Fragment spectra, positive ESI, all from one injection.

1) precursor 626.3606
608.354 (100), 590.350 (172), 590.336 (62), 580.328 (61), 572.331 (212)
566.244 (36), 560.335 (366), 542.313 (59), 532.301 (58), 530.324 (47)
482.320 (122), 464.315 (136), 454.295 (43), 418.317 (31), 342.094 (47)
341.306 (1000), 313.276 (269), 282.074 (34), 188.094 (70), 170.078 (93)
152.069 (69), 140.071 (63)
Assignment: Neutral losses: H2O to 608.354, 3 H2O to 572.331. Candidate ion formulas, none certain: C36H52NO8+, score 0.47. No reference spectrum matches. RT 218 s.

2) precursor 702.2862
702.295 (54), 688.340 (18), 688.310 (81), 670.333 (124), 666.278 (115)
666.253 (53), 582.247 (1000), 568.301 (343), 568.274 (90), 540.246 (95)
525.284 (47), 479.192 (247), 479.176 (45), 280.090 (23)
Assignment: Candidate ion formulas, none certain: C37H43F3NO9+, score 0.81. If right, neutral C37H42F3NO9, [M+H]+. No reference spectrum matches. RT 217 s.

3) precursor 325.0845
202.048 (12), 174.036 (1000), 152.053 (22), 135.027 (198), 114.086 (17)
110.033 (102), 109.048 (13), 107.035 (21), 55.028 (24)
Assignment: Likely guanine, Nc1nc(O)c2[nH]cnc2n1 (C5H5N5O, [2M+Na]+). Another ion of the same compound would help confirm this. RT 215 s.

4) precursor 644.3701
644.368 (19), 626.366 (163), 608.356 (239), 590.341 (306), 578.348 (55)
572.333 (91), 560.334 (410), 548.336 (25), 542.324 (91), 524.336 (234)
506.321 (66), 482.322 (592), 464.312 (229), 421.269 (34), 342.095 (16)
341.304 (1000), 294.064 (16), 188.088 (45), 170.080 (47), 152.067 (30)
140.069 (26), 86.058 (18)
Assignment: Neutral losses: 3 H2O to 590.341, C6H10O5 to 482.322, C6H12O6 to 464.312. Candidate ion formulas, none certain: C34H55NNaO9+, score 0.08. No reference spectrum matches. RT 217 s.

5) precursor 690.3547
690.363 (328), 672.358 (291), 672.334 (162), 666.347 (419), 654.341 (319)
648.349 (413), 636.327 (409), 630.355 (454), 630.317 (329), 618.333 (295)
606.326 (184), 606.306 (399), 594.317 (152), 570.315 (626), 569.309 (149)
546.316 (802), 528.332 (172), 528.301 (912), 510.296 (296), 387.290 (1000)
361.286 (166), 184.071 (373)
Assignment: Neutral losses: C2H2O to 648.349, 3 H2O to 636.327, C6H10O5 to 528.301, C6H12O6 to 510.296. No confident formula. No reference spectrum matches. RT 215 s.

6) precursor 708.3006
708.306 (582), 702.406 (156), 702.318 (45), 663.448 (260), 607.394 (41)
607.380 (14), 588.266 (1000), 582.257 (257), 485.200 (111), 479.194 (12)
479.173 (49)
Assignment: Candidate ion formulas, none certain: C31H50NO17+, score 0.14. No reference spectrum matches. RT 217 s.

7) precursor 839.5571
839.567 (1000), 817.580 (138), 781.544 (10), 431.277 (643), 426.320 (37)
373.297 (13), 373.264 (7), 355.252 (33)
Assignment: Best ion formula, uncertain: C48H80NaO10+. Another ion of the same compound would help confirm this. RT 215 s.

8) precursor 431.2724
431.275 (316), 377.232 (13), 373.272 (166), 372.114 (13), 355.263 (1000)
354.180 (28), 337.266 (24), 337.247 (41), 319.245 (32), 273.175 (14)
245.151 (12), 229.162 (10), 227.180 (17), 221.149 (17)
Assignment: Tentatively cholic acid, CC(CCC(=O)O)C1CCC2C3C(O)CC4CC(O)CCC4(C)C3CC(O)C12C (C24H40O5, [M+Na]+). Likely class: Steroids and steroid derivatives. RT 215 s.
Ranked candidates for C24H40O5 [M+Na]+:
- cholic acid, CC(CCC(=O)O)C1CCC2C3C(O)CC4CC(O)CCC4(C)C3CC(O)C12C: 59%
- avicholic acid, CC(CCC(=O)O)C1C(O)CC2C3C(O)CC4CC(O)CCC4(C)C3CCC21C: 7%
- 3alpha,11beta,12beta-Trihydroxy-5beta-cholan-24-oic Acid, CC(CCC(=O)O)C1CCC2C3CCC4CC(O)CCC4(C)C3C(O)C(O)C12C: 5%
- 1,3,12-Trihydroxycholan-24-oic acid, CC(CCC(=O)O)C1CCC2C3CCC4CC(O)CC(O)C4(C)C3CC(O)C12C: 4%
- CC(CCC(=O)O)C1CC2C3C(O)CC4CC(O)CCC4(C)C3CC(O)C2(C)C1: 4%
- something else: 21%

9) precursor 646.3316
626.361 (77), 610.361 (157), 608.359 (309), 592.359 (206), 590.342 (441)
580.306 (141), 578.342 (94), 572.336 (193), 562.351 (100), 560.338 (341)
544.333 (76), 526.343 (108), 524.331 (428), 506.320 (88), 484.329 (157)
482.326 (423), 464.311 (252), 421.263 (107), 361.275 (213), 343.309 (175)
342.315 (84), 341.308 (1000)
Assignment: Neutral losses: C2H2O3 to 572.336. Candidate ion formulas, none certain: C38H48NO8+, score 0.59; C33H48N3O10+, score 0.08. If right, neutral C38H47NO8, [M+H]+. Assuming C38H48NO8+: peaks explained: 590.342 C36H48NO6+, 560.338 C35H46NO5+, 482.326 C30H44NO4+, 464.311 C30H42NO3+. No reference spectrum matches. RT 217 s.

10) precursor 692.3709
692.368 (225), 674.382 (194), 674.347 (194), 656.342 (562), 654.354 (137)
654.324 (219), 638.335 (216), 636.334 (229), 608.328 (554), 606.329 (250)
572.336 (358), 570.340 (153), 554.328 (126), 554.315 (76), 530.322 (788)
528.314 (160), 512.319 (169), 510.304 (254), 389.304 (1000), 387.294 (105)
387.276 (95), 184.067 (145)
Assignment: Neutral losses: 3 H2O to 638.335, C6H10O5 to 530.322. No confident formula. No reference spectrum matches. RT 214 s.

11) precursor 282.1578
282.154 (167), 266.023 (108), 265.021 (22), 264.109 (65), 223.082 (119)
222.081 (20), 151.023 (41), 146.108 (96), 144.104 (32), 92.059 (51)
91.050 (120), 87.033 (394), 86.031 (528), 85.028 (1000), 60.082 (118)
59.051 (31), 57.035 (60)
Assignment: Neutral losses: C3H9N to 223.082. By mass alone: 60.082 C3H10N+. No confident formula. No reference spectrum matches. RT 218 s.

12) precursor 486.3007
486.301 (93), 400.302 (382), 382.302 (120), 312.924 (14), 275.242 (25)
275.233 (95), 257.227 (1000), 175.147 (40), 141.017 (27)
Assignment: Neutral losses: C3H2O3 to 400.302. Candidate ion formulas, none certain: C25H44NO8+, score 0.20. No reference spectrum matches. RT 218 s.

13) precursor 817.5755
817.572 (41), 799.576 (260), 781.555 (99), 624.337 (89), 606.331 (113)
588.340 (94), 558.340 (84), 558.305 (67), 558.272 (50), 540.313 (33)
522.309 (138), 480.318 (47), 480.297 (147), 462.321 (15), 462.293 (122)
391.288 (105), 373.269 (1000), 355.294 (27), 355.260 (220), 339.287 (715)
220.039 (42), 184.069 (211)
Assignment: Best ion formula, uncertain: C48H81O10+. RT 215 s.

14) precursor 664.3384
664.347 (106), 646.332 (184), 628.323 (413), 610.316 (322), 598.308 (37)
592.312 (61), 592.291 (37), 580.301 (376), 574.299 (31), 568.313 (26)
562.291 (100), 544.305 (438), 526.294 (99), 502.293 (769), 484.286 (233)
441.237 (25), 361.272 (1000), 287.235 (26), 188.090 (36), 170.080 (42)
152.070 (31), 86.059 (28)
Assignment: Neutral losses: H2O to 646.332, 2 H2O to 628.323. No confident formula. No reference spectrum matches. RT 217 s.

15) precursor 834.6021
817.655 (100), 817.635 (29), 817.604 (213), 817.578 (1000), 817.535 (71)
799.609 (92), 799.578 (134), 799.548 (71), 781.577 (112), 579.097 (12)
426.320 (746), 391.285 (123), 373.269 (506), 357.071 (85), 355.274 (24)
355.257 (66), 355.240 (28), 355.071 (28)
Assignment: Neutral losses: NH3 to 817.578. Best ion formula, uncertain: C48H84NO10+. Another ion of the same compound would help confirm this. RT 215 s.

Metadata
Study design: Metabolites in vinegar were profiled by UPLC-QTOF-MS.
Preparation in this study: UPLC-QTOF-MS of vinegar, positive mode.
Run details: run type: pooled QC; method: positive mode UPLC-QTOF
Title: Analysis of metabolites in vinegar using UPLC-Qtof-MS
Keywords: vinegar
